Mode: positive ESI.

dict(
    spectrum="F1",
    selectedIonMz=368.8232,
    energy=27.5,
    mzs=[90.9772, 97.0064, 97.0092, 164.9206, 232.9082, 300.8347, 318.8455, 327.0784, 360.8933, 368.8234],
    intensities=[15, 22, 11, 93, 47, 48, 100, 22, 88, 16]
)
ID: Reads as inorganic or metal-containing ion. (p = 0.80). Eluted at 33.5 min.

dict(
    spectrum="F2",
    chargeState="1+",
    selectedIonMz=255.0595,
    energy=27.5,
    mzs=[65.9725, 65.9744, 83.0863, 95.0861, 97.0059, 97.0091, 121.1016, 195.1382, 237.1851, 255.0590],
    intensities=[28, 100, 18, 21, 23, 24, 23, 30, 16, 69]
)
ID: No confident match or formula. The spectrum may be mixed. Eluted at 33.5 min.

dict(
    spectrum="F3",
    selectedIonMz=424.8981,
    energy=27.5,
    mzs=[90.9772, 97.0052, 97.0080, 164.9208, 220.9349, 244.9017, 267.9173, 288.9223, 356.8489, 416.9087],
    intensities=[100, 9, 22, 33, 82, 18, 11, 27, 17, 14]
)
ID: Reads as inorganic or metal-containing ion. This scan alone may not settle the call. (p = 0.78) The spectrum may be mixed. Eluted at 33.5 min.

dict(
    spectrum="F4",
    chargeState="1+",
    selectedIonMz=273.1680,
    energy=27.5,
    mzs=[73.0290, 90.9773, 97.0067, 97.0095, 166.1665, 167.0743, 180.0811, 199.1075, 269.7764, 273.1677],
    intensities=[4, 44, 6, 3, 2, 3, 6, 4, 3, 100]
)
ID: Reads as inorganic or metal-containing ion. This scan alone may not settle the call. (p = 0.78) The spectrum may be mixed. Eluted at 33.5 min.

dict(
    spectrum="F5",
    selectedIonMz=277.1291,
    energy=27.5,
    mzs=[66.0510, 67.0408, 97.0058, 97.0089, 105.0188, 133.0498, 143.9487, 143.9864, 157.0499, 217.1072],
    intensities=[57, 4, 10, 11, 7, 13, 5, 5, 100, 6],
    label=["", "", "", "", "C3H5O4+", "C5H9O4+", "", "", "C7H9O4+", "C10H17O5+ (C2H4O2 lost)"]
)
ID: [M+H]+ of C12H20O7; best candidate, uncertain: Triethyl citrate, CCOC(=O)CC(O)(CC(=O)OCC)C(=O)OCC. (p = 0.57). Eluted at 33.5 min.
Candidates for C12H20O7 [M+H]+, with the chance of each: Triethyl citrate, CCOC(=O)CC(O)(CC(=O)OCC)C(=O)OCC 0.57; diethyl 3-hydroxy-3-(2-methoxyacetyl)pentanedioate, CCOC(=O)CC(O)(CC(=O)OCC)C(=O)COC 0.05; not listed 0.38

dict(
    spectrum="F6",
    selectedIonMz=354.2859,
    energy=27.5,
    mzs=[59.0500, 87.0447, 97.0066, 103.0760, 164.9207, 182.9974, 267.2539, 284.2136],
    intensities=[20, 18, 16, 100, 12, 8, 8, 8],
    label=["C3H7O+", "C4H7O2+", "", "C5H11O2+", "", "", "", ""]
)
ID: [M+NH4]+ of C17H36O6; best candidate, uncertain: CCCCOCCOCCOCOCCOCCOCCCC. This scan alone may not settle the call. (p = 0.56). Eluted at 33.5 min.
Candidates for C17H36O6 [M+NH4]+, with the chance of each: CCCCOCCOCCOCOCCOCCOCCCC 0.56; not listed 0.44

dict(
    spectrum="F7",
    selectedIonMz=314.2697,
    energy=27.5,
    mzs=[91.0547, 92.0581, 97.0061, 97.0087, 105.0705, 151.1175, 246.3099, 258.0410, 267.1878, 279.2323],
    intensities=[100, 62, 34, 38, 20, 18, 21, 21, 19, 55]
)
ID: A weak lead: FA 18:2;O, C18H32O3, [M+NH4]+. Some main peaks are unassigned, so the spectrum may be mixed. The spectrum may be mixed. Eluted at 33.5 min.

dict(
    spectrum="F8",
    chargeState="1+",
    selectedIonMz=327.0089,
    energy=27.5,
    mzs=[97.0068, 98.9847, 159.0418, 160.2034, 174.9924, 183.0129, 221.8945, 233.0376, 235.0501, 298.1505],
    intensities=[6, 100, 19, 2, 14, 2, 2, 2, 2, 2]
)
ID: Best ion formula, uncertain: C9H19Cl3O4P+. Eluted at 33.6 min.

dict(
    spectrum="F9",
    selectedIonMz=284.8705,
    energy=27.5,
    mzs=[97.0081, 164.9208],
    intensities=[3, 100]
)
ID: Reads as inorganic or metal-containing ion. (p = 0.80). Eluted at 33.6 min.

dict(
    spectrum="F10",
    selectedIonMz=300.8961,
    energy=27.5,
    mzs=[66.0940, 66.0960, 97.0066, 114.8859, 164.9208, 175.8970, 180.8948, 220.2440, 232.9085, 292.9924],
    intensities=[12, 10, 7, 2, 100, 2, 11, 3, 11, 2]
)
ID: Reads as inorganic or metal-containing ion. (p = 0.80) The spectrum may be mixed. Eluted at 33.6 min.

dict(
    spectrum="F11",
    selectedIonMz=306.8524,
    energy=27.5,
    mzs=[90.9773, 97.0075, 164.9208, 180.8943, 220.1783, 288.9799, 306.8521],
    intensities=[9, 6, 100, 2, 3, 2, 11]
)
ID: Reads as inorganic or metal-containing ion. (p = 0.80). Eluted at 33.6 min.

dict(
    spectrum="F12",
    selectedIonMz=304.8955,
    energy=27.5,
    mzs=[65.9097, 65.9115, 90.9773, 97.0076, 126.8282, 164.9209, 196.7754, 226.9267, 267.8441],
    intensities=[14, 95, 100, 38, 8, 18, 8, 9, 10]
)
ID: Reads as inorganic or metal-containing ion. (p = 0.80). Eluted at 33.6 min.

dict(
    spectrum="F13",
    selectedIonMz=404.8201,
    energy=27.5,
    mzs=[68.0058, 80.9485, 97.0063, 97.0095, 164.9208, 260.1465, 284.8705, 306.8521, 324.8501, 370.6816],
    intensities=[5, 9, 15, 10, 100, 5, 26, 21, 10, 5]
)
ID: Reads as inorganic or metal-containing ion. (p = 0.80). Eluted at 33.6 min.

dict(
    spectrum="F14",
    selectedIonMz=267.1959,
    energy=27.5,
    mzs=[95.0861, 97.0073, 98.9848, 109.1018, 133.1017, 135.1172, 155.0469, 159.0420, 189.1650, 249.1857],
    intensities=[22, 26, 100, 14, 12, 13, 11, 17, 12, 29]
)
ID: C16H27O3+; most likely C16H26O3 as [M+H]+. No structure assigned. Some main peaks are unassigned, so the spectrum may be mixed. The spectrum may be mixed. Eluted at 33.6 min.

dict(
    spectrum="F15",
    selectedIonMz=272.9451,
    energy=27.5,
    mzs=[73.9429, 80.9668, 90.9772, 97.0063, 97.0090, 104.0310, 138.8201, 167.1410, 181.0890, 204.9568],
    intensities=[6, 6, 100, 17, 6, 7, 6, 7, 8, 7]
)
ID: Reads as inorganic or metal-containing ion. This scan alone may not settle the call. (p = 0.78) The spectrum may be mixed. Eluted at 33.6 min.

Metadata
Source: Homo sapiens
Instrument: Thermo Q Exactive Orbitrap
Material: Adipocyte spheroids
Treatment: adipogenic differentiation cocktail
Method: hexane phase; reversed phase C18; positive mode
Time: day 12
Strain: TERT-hWA
Extract: hexane phase
Project: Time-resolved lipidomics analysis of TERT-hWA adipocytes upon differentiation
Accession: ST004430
